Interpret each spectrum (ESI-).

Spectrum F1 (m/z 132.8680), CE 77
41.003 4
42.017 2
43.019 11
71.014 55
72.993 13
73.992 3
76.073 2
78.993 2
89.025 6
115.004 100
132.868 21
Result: Unassigned. The spectrum may be mixed. It comes off at 13.8 min.

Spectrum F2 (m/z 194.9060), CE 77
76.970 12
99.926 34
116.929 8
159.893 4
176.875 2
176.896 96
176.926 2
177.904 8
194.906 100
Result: Reads as inorganic or metal-containing ion. It comes off at 13.8 min.

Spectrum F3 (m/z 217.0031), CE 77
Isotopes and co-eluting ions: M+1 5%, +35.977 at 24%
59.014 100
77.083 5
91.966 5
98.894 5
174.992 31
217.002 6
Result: Precursor loses C2H2O to 174.992. It comes off at 13.7 min.

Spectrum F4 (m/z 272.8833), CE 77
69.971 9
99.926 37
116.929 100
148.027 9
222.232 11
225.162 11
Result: Reads as inorganic or metal-containing ion. It comes off at 13.8 min.

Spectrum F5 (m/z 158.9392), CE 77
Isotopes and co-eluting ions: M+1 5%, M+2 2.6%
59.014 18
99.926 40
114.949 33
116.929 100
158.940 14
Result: Reads as inorganic or metal-containing ion. It comes off at 13.8 min.

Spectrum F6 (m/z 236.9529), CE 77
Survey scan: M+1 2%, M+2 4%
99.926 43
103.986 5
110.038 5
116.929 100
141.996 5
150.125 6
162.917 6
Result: Reads as inorganic or metal-containing ion. This scan alone may not settle the call. It comes off at 13.7 min.

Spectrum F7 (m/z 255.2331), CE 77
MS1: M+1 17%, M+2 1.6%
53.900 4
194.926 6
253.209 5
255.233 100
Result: Composition C16H31O2-; not identified further. It comes off at 13.8 min.

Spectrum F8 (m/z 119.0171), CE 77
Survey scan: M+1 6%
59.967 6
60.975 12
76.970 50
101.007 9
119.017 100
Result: Ion formula probably C4H7O2S-. It comes off at 13.8 min.
Fragment ions: 60.975 = CHOS- | 76.970 = CHO2S- | 101.007 = C4H5OS- | 119.017 = C4H7O2S- precursor

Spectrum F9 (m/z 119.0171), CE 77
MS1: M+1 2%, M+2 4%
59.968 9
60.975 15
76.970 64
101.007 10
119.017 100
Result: Ion formula probably C4H7O2S-. It comes off at 13.8 min.
Fragment ions: 60.975 = CHOS- | 76.970 = CHO2S- | 101.007 = C4H5OS- | 119.017 = C4H7O2S- precursor

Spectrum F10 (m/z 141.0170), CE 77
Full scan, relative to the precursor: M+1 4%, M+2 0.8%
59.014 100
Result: Ion formula probably C4H6NaO4-. Another ion of the same compound would help confirm this. It comes off at 13.8 min.
Fragment ions: 59.014 = C2H3O2-

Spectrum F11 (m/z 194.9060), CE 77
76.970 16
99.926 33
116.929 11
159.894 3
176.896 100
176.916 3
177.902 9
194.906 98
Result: Reads as inorganic or metal-containing ion. It comes off at 13.7 min.

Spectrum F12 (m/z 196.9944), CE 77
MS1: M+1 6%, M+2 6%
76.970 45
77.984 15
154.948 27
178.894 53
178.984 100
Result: Reads as inorganic or metal-containing ion. It comes off at 13.8 min.

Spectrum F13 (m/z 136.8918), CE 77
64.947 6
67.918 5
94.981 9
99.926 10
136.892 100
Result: Reads as inorganic or metal-containing ion. The spectrum may be mixed. It comes off at 13.8 min.

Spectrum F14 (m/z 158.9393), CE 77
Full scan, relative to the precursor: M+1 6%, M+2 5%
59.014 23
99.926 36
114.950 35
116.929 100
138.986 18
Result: Reads as inorganic or metal-containing ion. It comes off at 13.7 min.

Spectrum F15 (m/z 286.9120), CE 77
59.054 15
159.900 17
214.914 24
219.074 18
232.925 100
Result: Reads as inorganic or metal-containing ion. It comes off at 13.8 min.

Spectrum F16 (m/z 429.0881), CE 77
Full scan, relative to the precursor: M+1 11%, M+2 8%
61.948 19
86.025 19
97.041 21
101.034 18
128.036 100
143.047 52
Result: No annotation. It comes off at 13.8 min.

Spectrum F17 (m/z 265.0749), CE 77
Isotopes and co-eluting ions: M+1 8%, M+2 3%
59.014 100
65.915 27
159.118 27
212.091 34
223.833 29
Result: Composition C10H17O6S-; not identified further. This scan alone may not settle the call. It comes off at 13.7 min.

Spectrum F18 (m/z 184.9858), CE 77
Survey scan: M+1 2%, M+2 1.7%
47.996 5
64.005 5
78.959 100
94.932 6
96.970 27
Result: [M-H]- of C3H7O7P; a weak lead is 3-phosphoglyceric acid, O=C(O)C(O)COP(=O)(O)O or something close to it. It comes off at 13.8 min.
Chance of each structure for C3H7O7P [M-H]-: 3-phosphoglyceric acid, O=C(O)C(O)COP(=O)(O)O 0.48 | 2-phosphoglyceric acid, O=C(O)C(CO)OP(=O)(O)O 0.12 | other 0.40
Fragment ions: 78.959 = O3P- | 96.970 = H2O4P-

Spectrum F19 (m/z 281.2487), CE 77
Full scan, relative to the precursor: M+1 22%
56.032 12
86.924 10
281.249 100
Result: Composition C18H33O2-; not identified further. This scan alone may not settle the call. It comes off at 13.8 min.

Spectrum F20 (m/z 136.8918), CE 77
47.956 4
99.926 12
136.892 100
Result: Reads as inorganic or metal-containing ion. This scan alone may not settle the call. The spectrum may be mixed. It comes off at 13.8 min.

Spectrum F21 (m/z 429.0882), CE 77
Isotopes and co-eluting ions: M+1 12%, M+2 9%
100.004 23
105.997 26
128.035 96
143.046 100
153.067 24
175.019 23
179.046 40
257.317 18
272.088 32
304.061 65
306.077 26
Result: Formula candidates: C19H17N4O6S- 0.38. It comes off at 13.8 min.

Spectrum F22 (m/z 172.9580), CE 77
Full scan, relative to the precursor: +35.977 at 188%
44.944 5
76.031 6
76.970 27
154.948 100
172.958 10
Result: Reads as inorganic or metal-containing ion. It comes off at 13.8 min.

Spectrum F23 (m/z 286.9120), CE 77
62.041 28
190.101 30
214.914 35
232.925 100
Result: Reads as inorganic or metal-containing ion. This scan alone may not settle the call. It comes off at 13.8 min.

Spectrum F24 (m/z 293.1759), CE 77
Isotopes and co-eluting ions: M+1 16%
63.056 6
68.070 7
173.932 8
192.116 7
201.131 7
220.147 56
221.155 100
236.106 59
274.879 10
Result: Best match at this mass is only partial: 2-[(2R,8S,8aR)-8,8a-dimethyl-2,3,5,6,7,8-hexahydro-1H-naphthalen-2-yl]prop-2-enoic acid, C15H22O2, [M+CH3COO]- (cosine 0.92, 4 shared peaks). Formula candidates: C17H25O4- 0.87. It comes off at 13.8 min.

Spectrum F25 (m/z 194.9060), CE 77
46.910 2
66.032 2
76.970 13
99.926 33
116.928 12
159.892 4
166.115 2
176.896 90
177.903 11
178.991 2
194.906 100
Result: Reads as inorganic or metal-containing ion. It comes off at 13.8 min.

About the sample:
Acquired on: Thermo Orbitrap Exploris 240
Run type: pooled QC
This injection: material: Bacterial cells
Dataset: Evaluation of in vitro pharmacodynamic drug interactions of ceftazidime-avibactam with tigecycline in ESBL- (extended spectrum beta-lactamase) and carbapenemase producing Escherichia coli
